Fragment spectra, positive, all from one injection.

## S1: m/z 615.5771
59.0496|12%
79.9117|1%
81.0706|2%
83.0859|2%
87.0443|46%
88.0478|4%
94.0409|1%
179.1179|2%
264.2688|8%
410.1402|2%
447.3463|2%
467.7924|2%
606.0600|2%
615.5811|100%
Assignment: Reads as inorganic or metal-containing ion. This scan alone may not settle the call. Retention time: 7.4 min.

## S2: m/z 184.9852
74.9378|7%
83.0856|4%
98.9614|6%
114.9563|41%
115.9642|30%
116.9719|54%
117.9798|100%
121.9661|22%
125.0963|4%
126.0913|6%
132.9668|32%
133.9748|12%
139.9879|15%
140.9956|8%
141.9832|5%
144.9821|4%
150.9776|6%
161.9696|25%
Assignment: Reads as inorganic or metal-containing ion. Retention time: 7.6 min.

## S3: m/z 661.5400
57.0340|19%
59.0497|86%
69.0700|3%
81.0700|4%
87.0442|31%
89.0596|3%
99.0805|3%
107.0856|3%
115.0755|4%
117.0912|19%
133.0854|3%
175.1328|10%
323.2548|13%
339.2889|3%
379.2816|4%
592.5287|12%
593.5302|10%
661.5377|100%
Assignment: Ion formula probably C39H74NaO6+. This scan alone may not settle the call. Retention time: 7.6 min.
Annotated peaks: m/z 57.0340 C3H5O+; m/z 59.0497 C3H7O+; m/z 81.0700 C6H9+; m/z 87.0442 C4H7O2+; m/z 115.0755 C6H11O2+; m/z 117.0912 C6H13O2+; m/z 175.1328 C9H19O3+; m/z 323.2548 C18H36NaO3+; m/z 661.5377 C39H74NaO6+ precursor

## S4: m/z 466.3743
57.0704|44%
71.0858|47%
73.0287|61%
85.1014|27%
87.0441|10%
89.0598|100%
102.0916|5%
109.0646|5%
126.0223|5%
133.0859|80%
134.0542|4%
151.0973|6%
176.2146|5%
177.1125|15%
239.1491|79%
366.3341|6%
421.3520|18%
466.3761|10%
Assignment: Likely formula C24H48O7 ([M+NH4]+, ion C24H52NO7+). Class: Carboxylic acids and derivatives. Retention time: 7.5 min.
Annotated peaks: m/z 57.0704 C4H9+; m/z 71.0858 C5H11+; m/z 73.0287 C3H5O2+; m/z 85.1014 C6H13+; m/z 87.0441 C4H7O2+; m/z 109.0646 C7H9O+; m/z 151.0973 C6H15O4+; m/z 239.1491 C10H23O6+; m/z 366.3341 C23H44NO2+; m/z 421.3520 C23H49O6+; m/z 466.3761 C24H52NO7+ precursor
Chance of each structure for C24H48O7 [M+NH4]+: CCCCCCCCCCCCCC(=O)OCCOCCOCCOCCOCCO 0.07; CCCCCCCCCCCCCOCCOCCOCCOCCOCCOC=O (in silico) 0.07; CCCCCCCCCCCCOCCOCCOCCOCCOCCOC(C)=O 0.04; other 0.82

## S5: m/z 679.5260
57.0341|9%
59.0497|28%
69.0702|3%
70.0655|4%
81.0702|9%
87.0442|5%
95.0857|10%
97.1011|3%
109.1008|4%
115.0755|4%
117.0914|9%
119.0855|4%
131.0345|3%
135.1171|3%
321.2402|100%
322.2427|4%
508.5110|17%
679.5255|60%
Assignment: Ion formula probably C42H72NaO5+. Another ion of the same compound would help confirm this. Retention time: 7.4 min.
Annotated peaks: m/z 57.0341 C3H5O+; m/z 59.0497 C3H7O+; m/z 81.0702 C6H9+; m/z 87.0442 C4H7O2+; m/z 95.0857 C7H11+; m/z 109.1008 C8H13+; m/z 117.0914 C6H13O2+; m/z 679.5255 C42H72NaO5+ precursor

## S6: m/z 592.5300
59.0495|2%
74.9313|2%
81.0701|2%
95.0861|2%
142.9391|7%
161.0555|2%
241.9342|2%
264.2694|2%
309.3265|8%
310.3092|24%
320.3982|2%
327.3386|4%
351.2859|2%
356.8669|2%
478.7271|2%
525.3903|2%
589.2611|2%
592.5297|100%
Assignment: Likely the lipid Cer 35:0;O3 (C35H71NO4, [M+Na]+). Another ion of the same compound would help confirm this. Retention time: 7.4 min.
Annotated peaks: m/z 59.0495 C3H7O+; m/z 81.0701 C6H9+; m/z 95.0861 C7H11+; m/z 264.2694 C18H34N+; m/z 310.3092 C20H40NO+; m/z 351.2859 C20H40NaO3+; m/z 592.5297 C35H71NNaO4+ precursor

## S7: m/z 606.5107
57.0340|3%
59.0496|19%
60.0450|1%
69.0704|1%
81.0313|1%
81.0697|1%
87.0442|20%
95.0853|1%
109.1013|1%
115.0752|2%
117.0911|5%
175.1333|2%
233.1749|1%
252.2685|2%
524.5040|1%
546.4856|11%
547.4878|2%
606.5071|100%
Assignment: Ion formula probably C35H69NNaO5+. Retention time: 7.6 min.
Annotated peaks: m/z 57.0340 C3H5O+; m/z 59.0496 C3H7O+; m/z 69.0704 C5H9+; m/z 81.0313 C3H6NaO+; m/z 87.0442 C4H7O2+; m/z 115.0752 C6H11O2+; m/z 117.0911 C6H13O2+; m/z 175.1333 C9H19O3+; m/z 252.2685 C17H34N+; m/z 524.5040 C33H66NO3+; m/z 546.4856 C33H65NNaO3+; m/z 606.5071 C35H69NNaO5+ precursor

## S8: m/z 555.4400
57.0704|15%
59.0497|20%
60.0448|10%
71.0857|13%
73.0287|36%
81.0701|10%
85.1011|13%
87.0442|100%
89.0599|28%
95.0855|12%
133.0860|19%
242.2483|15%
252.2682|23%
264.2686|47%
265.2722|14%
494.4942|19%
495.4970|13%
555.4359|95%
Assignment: By mass alone: 95.0855 C7H11+, 89.0599 C4H9O2+, 87.0442 C4H7O2+, 85.1011 C6H13+, 81.0701 C6H9+, 73.0287 C3H5O2+, 71.0857 C5H11+, 60.0448 C2H6NO+, 59.0497 C3H7O+, 57.0704 C4H9+. Commonly read as 89.0599 (polyethylene glycol unit), though other structures fit. Retention time: 7.4 min.

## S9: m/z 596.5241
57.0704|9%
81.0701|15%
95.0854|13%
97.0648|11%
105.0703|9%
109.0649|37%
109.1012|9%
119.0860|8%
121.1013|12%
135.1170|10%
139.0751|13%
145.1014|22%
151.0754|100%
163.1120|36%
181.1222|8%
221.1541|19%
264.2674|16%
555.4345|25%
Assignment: Likely formula C36H69NO5 ([M+H]+, ion C36H70NO5+). Class: Sphingolipids. This scan alone may not settle the call. Retention time: 7.4 min.
Annotated peaks: m/z 57.0704 C4H9+; m/z 81.0701 C6H9+; m/z 95.0854 C7H11+; m/z 97.0648 C6H9O+; m/z 105.0703 C8H9+; m/z 109.0649 C7H9O+; m/z 109.1012 C8H13+; m/z 119.0860 C9H11+; m/z 135.1170 C10H15+; m/z 139.0751 C8H11O2+; m/z 145.1014 C11H13+; m/z 151.0754 C9H11O2+; m/z 163.1120 C11H15O+; m/z 181.1222 C11H17O2+; m/z 221.1541 C14H21O2+; m/z 264.2674 C18H34N+
Chance of each structure for C36H69NO5 [M+H]+: CCCCCCCCCCCCCC=CC(O)C(CO)NC(=O)CCCCCCCCCCCCCCCOC(C)=O 0.06; CCCCCCCCCCCCCC=CC(O)C(COC(C)=O)NC(=O)C(O)CCCCCCCCCCCCCC (in silico) 0.03; other 0.91

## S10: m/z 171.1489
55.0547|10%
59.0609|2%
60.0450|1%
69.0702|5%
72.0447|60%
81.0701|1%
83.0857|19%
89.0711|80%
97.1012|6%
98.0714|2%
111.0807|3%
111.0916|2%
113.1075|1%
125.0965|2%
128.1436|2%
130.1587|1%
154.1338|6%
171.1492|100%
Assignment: Likely formula C9H18N2O ([M+H]+, ion C9H19N2O+). Retention time: 7.5 min.
Annotated peaks: m/z 55.0547 C4H7+; m/z 69.0702 C5H9+; m/z 72.0447 C3H6NO+; m/z 83.0857 C6H11+; m/z 89.0711 C3H9N2O+; m/z 97.1012 C7H13+; m/z 111.0807 C7H11O+; m/z 171.1492 C9H19N2O+ precursor
Chance of each structure for C9H18N2O [M+H]+: 3-Cyclohexyl-1,1-dimethylurea, CN(C)C(=O)NC1CCCCC1 0.28; other 0.72

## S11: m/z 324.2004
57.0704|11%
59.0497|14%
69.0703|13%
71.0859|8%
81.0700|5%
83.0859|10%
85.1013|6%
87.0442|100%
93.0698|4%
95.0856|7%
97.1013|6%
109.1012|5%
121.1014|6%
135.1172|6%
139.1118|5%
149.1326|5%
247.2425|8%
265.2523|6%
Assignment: Ion formula probably C14H30NO7+. This scan alone may not settle the call. Retention time: 7.4 min.
Annotated peaks: m/z 57.0704 C4H9+; m/z 59.0497 C3H7O+; m/z 69.0703 C5H9+; m/z 71.0859 C5H11+; m/z 81.0700 C6H9+; m/z 83.0859 C6H11+; m/z 85.1013 C6H13+; m/z 87.0442 C4H7O2+; m/z 93.0698 C7H9+; m/z 95.0856 C7H11+; m/z 97.1013 C7H13+; m/z 109.1012 C8H13+; m/z 135.1172 C10H15+; m/z 139.1118 C9H15O+; m/z 149.1326 C11H17+

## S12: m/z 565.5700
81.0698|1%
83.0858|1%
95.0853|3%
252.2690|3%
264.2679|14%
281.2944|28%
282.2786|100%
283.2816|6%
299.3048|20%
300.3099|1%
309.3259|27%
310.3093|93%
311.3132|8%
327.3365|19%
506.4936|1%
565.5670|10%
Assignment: [M+H]+ of C36H72N2O2; probably N-[2-(hexadecanoylamino)ethyl]octadecanamide, CCCCCCCCCCCCCCCCCC(=O)NCCNC(=O)CCCCCCCCCCCCCCC or a near isomer. Class: Fatty Acyls. Retention time: 7.6 min.
Annotated peaks: m/z 264.2679 C18H34N+; m/z 281.2944 C18H37N2+; m/z 282.2786 C18H36NO+; m/z 299.3048 C18H39N2O+; m/z 309.3259 C20H41N2+; m/z 310.3093 C20H40NO+; m/z 327.3365 C20H43N2O+; m/z 565.5670 C36H73N2O2+ precursor
Chance of each structure for C36H72N2O2 [M+H]+: N-[2-(hexadecanoylamino)ethyl]octadecanamide, CCCCCCCCCCCCCCCCCC(=O)NCCNC(=O)CCCCCCCCCCCCCCC 0.73; other 0.27

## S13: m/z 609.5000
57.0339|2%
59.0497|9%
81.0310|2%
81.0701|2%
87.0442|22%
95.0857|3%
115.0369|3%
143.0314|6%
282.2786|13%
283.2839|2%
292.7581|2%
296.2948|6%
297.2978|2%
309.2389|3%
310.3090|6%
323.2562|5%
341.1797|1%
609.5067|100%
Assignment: By mass alone: 95.0857 C7H11+, 87.0442 C4H7O2+, 81.0701 C6H9+, 59.0497 C3H7O+, 57.0339 C3H5O+. Retention time: 7.4 min.

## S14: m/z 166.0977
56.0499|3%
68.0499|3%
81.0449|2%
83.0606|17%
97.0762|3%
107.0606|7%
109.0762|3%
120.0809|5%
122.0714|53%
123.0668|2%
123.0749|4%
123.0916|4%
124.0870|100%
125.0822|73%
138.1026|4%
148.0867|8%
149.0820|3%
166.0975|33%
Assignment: Likely formula C8H11N3O ([M+H]+, ion C8H12N3O+). Retention time: 7.5 min.
Annotated peaks: m/z 83.0606 C4H7N2+; m/z 107.0606 C6H7N2+; m/z 122.0714 C6H8N3+; m/z 124.0870 C6H10N3+; m/z 138.1026 C7H12N3+; m/z 148.0867 C8H10N3+; m/z 166.0975 C8H12N3O+ precursor
Chance of each structure for C8H11N3O [M+H]+: N-[(2-methylpyrimidin-4-yl)methyl]acetamide, CC(=O)NCc1ccnc(C)n1 0.05; CC(=O)Cc1cnc(C)nc1N (in silico) 0.05; Cc1ncc(CCC=O)c(N)n1 (in silico) 0.03; other 0.87

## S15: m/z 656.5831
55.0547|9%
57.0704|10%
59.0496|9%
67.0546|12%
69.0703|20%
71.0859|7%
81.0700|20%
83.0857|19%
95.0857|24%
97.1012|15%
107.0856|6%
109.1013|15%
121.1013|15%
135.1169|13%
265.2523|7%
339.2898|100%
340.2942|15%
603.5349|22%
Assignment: Ion formula probably C39H78NO6+. Another ion of the same compound would help confirm this. Retention time: 7.4 min.
Annotated peaks: m/z 55.0547 C4H7+; m/z 57.0704 C4H9+; m/z 59.0496 C3H7O+; m/z 67.0546 C5H7+; m/z 69.0703 C5H9+; m/z 71.0859 C5H11+; m/z 81.0700 C6H9+; m/z 83.0857 C6H11+; m/z 95.0857 C7H11+; m/z 97.1012 C7H13+; m/z 107.0856 C8H11+; m/z 109.1013 C8H13+; m/z 135.1169 C10H15+; m/z 265.2523 C18H33O+; m/z 339.2898 C21H39O3+; m/z 603.5349 C39H71O4+

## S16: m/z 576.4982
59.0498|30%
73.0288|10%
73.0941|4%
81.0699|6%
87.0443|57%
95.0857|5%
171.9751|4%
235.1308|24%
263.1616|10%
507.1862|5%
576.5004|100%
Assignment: Likely the lipid Cer 34:1;O3 (C34H67NO4, [M+Na]+). Another ion of the same compound would help confirm this. Retention time: 7.4 min.
Annotated peaks: m/z 59.0498 C3H7O+; m/z 73.0288 C3H5O2+; m/z 81.0699 C6H9+; m/z 87.0443 C4H7O2+; m/z 95.0857 C7H11+; m/z 235.1308 C12H20NaO3+; m/z 263.1616 C14H24NaO3+; m/z 576.5004 C34H67NNaO4+ precursor

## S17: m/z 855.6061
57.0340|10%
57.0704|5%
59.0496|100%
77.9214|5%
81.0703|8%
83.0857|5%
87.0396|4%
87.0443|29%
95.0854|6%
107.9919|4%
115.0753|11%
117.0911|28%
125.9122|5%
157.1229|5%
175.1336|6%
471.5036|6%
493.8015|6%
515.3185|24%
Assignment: By mass alone: 157.1229 C9H17O2+, 95.0854 C7H11+, 87.0443 C4H7O2+, 83.0857 C6H11+, 81.0703 C6H9+, 59.0496 C3H7O+, 57.0704 C4H9+, 57.0340 C3H5O+. Retention time: 7.4 min.

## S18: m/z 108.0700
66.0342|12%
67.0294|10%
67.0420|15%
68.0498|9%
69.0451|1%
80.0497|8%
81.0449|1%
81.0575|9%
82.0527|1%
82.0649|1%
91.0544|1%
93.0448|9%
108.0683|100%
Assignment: By mass alone: 81.0449 C4H5N2+, 80.0497 C5H6N+, 69.0451 C3H5N2+, 68.0498 C4H6N+, 67.0294 C3H3N2+, 66.0342 C4H4N+. Retention time: 7.5 min.

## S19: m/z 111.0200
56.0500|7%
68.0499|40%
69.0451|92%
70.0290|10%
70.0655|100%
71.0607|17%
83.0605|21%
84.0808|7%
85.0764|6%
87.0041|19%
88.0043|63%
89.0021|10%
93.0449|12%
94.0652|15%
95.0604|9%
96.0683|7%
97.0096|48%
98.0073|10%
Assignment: Unknown. Retention time: 7.5 min.

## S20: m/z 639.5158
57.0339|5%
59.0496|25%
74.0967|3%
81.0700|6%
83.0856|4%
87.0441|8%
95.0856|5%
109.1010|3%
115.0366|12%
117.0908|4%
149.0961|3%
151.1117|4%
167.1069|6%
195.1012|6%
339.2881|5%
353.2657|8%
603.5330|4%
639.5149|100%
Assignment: By mass alone: 109.1010 C8H13+, 95.0856 C7H11+, 87.0441 C4H7O2+, 83.0856 C6H11+, 81.0700 C6H9+, 74.0967 C4H12N+, 59.0496 C3H7O+, 57.0339 C3H5O+. Retention time: 7.4 min.

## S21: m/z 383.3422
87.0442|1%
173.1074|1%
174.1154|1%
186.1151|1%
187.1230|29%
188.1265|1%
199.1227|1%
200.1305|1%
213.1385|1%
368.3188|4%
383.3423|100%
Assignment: Ion formula probably C26H43N2+. Retention time: 7.5 min.
Annotated peaks: m/z 173.1074 C11H13N2+; m/z 187.1230 C12H15N2+; m/z 368.3188 C25H40N2+•; m/z 383.3423 C26H43N2+ precursor

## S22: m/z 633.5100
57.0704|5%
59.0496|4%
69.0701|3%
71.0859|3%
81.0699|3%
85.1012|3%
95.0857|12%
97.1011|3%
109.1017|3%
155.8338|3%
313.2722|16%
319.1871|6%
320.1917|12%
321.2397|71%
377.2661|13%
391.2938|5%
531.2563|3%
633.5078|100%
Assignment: Ion formula probably C37H70NaO6+. Retention time: 7.4 min.
Annotated peaks: m/z 57.0704 C4H9+; m/z 59.0496 C3H7O+; m/z 69.0701 C5H9+; m/z 71.0859 C5H11+; m/z 81.0699 C6H9+; m/z 85.1012 C6H13+; m/z 95.0857 C7H11+; m/z 97.1011 C7H13+; m/z 109.1017 C8H13+; m/z 313.2722 C19H37O3+; m/z 319.1871 C17H28NaO4+; m/z 321.2397 C18H34NaO3+; m/z 377.2661 C21H38NaO4+; m/z 633.5078 C37H70NaO6+ precursor

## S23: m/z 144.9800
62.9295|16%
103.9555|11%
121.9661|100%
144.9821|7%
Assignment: Reads as inorganic or metal-containing ion. This scan alone may not settle the call. Retention time: 7.6 min.

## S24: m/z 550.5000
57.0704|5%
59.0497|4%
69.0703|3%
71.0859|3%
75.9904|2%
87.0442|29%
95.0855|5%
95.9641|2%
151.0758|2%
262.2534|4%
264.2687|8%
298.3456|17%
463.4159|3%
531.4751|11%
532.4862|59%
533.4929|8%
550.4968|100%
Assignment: By mass alone: 95.0855 C7H11+, 87.0442 C4H7O2+, 69.0703 C5H9+, 59.0497 C3H7O+, 57.0704 C4H9+. Retention time: 7.4 min.

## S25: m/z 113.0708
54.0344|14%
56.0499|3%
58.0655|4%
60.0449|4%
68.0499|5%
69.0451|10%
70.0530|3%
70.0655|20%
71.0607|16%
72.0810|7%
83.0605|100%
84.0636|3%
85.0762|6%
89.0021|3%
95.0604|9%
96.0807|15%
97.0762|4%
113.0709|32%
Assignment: Likely formula C5H8N2O ([M+H]+, ion C5H9N2O+). Retention time: 7.6 min.
Annotated peaks: m/z 54.0344 C3H4N+; m/z 68.0499 C4H6N+; m/z 69.0451 C3H5N2+; m/z 70.0655 C4H8N+; m/z 71.0607 C3H7N2+; m/z 83.0605 C4H7N2+; m/z 85.0762 C4H9N2+; m/z 95.0604 C5H7N2+; m/z 113.0709 C5H9N2O+ precursor

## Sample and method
Species: Homo sapiens
Instrument: Q Exactive
Study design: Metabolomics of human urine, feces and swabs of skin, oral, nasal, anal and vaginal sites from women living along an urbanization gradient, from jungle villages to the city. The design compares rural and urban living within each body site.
Method: C18 positive ESI, Q Exactive
Clinical group: healthy
Extract: ethanol-water (9:1)
Material: feces
Project: Amerindians UrbanizationGradient
Tags: feces, urine, skin, urban
Accession: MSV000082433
